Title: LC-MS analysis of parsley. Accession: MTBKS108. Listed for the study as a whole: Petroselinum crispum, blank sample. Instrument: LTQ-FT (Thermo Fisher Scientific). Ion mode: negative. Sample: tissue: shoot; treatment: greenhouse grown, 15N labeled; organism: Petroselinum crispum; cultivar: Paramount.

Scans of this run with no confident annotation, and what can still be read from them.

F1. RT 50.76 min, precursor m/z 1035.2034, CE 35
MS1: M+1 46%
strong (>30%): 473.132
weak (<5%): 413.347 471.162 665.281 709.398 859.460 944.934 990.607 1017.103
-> Best ion formula, uncertain: C48H43O26-. A better scan would help confirm this.

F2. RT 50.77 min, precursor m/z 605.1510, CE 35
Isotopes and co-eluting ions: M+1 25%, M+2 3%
strong (>30%): 269.066 [C12H13O7-] 473.145 [C24H25O10-] 545.149 563.111
medium (5-30%): 311.160 443.229
weak (<5%): 455.163
-> Best ion formula, uncertain: C28H29O15-.

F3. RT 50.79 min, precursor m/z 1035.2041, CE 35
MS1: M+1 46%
strong (>30%): 473.155 [C35H21O2-]
medium (5-30%): 471.256 545.263 563.004 614.484 709.101 817.789 853.520 859.120 [C37H31O24-] 975.430 990.413 991.411 1004.300 1017.498
weak (<5%): 424.820 456.846 539.520 613.556 677.524 733.031 735.115 831.530 855.179 901.140 946.834 949.460 957.680 1016.176
-> Best ion formula, uncertain: C48H43O26-.

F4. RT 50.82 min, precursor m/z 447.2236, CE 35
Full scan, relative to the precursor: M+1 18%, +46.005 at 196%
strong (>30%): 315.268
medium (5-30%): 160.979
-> Best ion formula, uncertain: C21H35O10-. A better scan would help confirm this. Much of the strong signal is not assigned to this ion.

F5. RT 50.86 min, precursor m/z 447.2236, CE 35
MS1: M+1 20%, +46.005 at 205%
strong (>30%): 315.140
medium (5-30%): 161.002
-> Best ion formula, uncertain: C21H35O10-. A better scan would help confirm this. Much of the strong signal is not assigned to this ion.

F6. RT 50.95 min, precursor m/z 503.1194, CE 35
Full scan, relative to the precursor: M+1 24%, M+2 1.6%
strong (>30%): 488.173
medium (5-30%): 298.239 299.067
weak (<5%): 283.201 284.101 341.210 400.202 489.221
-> Best ion formula, uncertain: C24H23O12-. A better scan would help confirm this. Much of the strong signal is not assigned to this ion.

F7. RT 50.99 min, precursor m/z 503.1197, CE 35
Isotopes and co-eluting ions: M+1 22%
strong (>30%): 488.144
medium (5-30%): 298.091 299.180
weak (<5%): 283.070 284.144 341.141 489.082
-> Best ion formula, uncertain: C24H23O12-. A better scan would help confirm this. Much of the strong signal is not assigned to this ion.

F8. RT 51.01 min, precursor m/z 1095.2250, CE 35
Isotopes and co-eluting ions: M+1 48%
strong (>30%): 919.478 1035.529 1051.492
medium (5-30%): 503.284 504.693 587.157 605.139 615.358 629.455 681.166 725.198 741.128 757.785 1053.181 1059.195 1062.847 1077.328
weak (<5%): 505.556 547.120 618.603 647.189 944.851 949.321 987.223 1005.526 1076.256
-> Best ion formula, uncertain: C50H47O28-. Much of the strong signal is not assigned to this ion.

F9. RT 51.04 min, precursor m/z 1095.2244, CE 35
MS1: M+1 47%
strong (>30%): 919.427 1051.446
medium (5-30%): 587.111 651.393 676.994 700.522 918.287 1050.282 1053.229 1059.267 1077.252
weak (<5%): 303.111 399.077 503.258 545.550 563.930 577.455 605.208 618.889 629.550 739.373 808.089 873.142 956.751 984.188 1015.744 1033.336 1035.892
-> Best ion formula, uncertain: C50H47O28-. Much of the strong signal is not assigned to this ion.

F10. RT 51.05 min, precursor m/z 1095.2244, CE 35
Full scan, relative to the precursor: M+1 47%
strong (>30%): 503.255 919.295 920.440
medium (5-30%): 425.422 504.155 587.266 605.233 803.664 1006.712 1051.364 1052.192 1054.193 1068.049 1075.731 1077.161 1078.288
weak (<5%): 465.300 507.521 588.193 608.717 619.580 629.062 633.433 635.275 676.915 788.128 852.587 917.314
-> Best ion formula, uncertain: C50H47O28-. This ion alone may not settle the call. Much of the strong signal is not assigned to this ion.

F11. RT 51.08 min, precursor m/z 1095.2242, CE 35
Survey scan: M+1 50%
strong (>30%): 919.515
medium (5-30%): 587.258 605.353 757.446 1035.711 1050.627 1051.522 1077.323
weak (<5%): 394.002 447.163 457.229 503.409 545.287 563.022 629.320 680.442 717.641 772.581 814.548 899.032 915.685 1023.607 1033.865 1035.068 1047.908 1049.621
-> Best ion formula, uncertain: C50H47O28-. This ion alone may not settle the call. Much of the strong signal is not assigned to this ion.

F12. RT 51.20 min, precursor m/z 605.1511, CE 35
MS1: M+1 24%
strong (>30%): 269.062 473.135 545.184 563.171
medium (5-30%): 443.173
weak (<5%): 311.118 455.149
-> Best ion formula, uncertain: C28H29O15-. A better scan would help confirm this. Much of the strong signal is not assigned to this ion.

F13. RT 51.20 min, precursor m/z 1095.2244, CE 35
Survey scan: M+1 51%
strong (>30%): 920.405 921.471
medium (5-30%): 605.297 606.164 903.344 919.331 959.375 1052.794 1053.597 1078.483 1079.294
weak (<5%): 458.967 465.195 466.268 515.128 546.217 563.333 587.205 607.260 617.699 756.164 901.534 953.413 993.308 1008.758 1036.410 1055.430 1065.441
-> Best ion formula, uncertain: C50H47O28-. Much of the strong signal is not assigned to this ion.

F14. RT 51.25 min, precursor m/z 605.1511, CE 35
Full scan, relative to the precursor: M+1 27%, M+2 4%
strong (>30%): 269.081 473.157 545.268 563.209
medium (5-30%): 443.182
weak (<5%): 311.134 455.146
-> Best ion formula, uncertain: C28H29O15-. A better scan would help confirm this. Much of the strong signal is not assigned to this ion.

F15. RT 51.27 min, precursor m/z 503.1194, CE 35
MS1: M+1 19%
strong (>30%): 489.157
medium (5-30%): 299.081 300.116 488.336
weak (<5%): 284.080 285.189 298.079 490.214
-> Best ion formula, uncertain: C24H23O12-. A better scan would help confirm this. Much of the strong signal is not assigned to this ion.
